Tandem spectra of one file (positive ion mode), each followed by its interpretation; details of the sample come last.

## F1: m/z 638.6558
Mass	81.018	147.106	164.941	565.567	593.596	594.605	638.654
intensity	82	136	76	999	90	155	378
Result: Reads as inorganic or metal-containing ion. (p = 0.80). Observed at 21.0 min.

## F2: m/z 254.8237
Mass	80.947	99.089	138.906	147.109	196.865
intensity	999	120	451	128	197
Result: Likely salt cluster ion: Cl4Na5+. (p = 0.97). Observed at 21.0 min.

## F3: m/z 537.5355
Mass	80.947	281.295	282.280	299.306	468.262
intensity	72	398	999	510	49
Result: Likely N-[2-(hexadecanoylamino)ethyl]hexadecanamide, CCCCCCCCCCCCCCCC(=O)NCCNC(=O)CCCCCCCCCCCCCCC or a close isomer (C34H68N2O2, [M+H]+). Likely class: Fatty Acyls. (p = 0.72). Observed at 20.9 min.
Peak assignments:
- m/z 282.280 C18H36NO+
- m/z 281.295 C18H37N2+
Candidates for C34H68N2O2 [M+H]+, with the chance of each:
- N-[2-(hexadecanoylamino)ethyl]hexadecanamide, CCCCCCCCCCCCCCCC(=O)NCCNC(=O)CCCCCCCCCCCCCCC (0.72)
- 2-hexyl-N-[2-(2-hexyldecanoylamino)ethyl]decanamide, CCCCCCCCC(CCCCCC)C(=O)NCCNC(=O)C(CCCCCC)CCCCCCCC (0.04)
- something else (0.24)

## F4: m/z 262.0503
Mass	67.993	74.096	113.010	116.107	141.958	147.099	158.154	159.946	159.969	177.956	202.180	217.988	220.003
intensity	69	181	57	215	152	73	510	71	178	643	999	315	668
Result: Mass differences fit C3H6 to 220.003. Formula: undetermined. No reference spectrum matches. Observed at 20.9 min.

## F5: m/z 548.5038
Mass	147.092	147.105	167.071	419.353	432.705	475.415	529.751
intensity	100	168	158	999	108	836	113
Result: Composition C35H66NO3+; not identified further. A better scan would help confirm this. Observed at 21.0 min.

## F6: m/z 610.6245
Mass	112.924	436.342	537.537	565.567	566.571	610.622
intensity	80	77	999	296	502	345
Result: Reads as inorganic or metal-containing ion. (p = 0.80). Observed at 20.9 min.

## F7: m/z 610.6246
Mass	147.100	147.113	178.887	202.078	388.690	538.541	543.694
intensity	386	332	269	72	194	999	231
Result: Reads as inorganic or metal-containing ion. A better scan would help confirm this. (p = 0.78). Observed at 20.9 min.

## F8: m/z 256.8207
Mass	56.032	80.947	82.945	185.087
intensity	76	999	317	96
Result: Reads as inorganic or metal-containing ion. (p = 0.65). Observed at 20.9 min.

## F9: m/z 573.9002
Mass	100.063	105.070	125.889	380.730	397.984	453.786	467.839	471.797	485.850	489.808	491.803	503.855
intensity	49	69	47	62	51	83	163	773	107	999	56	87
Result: Reads as inorganic or metal-containing ion. (p = 0.80). Observed at 20.9 min.

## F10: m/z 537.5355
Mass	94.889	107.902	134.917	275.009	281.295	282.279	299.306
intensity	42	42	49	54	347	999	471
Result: Likely N-[2-(hexadecanoylamino)ethyl]hexadecanamide, CCCCCCCCCCCCCCCC(=O)NCCNC(=O)CCCCCCCCCCCCCCC or a close isomer (C34H68N2O2, [M+H]+). Likely class: Fatty Acyls. (p = 0.72). Observed at 20.9 min.
Peak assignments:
- m/z 282.279 C18H36NO+
- m/z 281.295 C18H37N2+
Candidates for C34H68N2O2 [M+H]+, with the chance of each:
- N-[2-(hexadecanoylamino)ethyl]hexadecanamide, CCCCCCCCCCCCCCCC(=O)NCCNC(=O)CCCCCCCCCCCCCCC (0.72)
- 2-hexyl-N-[2-(2-hexyldecanoylamino)ethyl]decanamide, CCCCCCCCC(CCCCCC)C(=O)NCCNC(=O)C(CCCCCC)CCCCCCCC (0.04)
- something else (0.24)

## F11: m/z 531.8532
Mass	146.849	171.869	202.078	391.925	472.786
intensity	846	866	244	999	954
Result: Reads as inorganic or metal-containing ion. (p = 0.65). Observed at 20.9 min.

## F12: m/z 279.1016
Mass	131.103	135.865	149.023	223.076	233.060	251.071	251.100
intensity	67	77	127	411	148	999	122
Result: Ion formula probably C18H15O3+. (p = 0.67). Observed at 21.0 min.
Peak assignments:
- m/z 251.071 C16H11O3+
- m/z 223.076 C15H11O2+
- m/z 149.023 C8H5O3+

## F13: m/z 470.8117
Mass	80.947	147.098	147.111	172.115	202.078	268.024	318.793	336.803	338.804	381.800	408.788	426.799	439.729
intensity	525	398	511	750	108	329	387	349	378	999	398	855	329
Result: Reads as inorganic or metal-containing ion. (p = 0.80). Observed at 20.9 min.

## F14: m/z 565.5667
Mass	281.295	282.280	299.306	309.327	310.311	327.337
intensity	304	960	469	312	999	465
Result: Composition C36H73N2O2+; not identified further. Observed at 20.9 min.

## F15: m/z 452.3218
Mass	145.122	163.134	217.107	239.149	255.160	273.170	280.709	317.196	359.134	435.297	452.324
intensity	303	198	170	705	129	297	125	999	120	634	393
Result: Ion formula probably C22H46NO8+. Observed at 20.9 min.

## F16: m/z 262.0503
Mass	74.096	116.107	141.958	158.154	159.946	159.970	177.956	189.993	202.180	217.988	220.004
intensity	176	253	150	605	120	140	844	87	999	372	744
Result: Mass differences fit C3H6 to 220.004. Formula: undetermined. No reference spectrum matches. Observed at 20.9 min.

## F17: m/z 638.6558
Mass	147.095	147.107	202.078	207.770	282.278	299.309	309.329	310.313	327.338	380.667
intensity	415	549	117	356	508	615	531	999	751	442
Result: Reads as inorganic or metal-containing ion. A better scan would help confirm this. (p = 0.78). Observed at 20.9 min.

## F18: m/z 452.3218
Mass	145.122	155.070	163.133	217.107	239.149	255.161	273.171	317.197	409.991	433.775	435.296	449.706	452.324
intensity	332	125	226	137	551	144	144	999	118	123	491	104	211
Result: Ion formula probably C22H46NO8+. Observed at 20.9 min.

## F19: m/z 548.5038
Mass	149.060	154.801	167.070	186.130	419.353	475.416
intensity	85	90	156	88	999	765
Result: Composition C35H66NO3+; not identified further. Observed at 20.9 min.

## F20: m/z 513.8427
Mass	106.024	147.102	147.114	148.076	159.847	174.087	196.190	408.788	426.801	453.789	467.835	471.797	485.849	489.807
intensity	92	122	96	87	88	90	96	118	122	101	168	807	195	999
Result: Reads as inorganic or metal-containing ion. (p = 0.80). Observed at 20.9 min.

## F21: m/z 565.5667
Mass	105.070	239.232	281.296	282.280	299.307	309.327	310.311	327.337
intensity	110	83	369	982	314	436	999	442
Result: Composition C36H73N2O2+; not identified further. Likely class: Fatty Acyls. (p = 1.00). Observed at 20.9 min.
Peak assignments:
- m/z 327.337 C20H43N2O+
- m/z 309.327 C20H41N2+
- m/z 282.280 C18H36NO+
- m/z 105.070 C8H9+

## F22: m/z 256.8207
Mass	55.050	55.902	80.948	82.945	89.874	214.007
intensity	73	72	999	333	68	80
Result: Reads as inorganic or metal-containing ion. (p = 0.80). Observed at 21.0 min.

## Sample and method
Acquired on: Orbitrap ID-X
Run type: pooled QC
Method: reverse phase, positive mode, MS/MS without DDA, Orbitrap ID-X
Data set: Komagataella phaffii lipids RP IDX
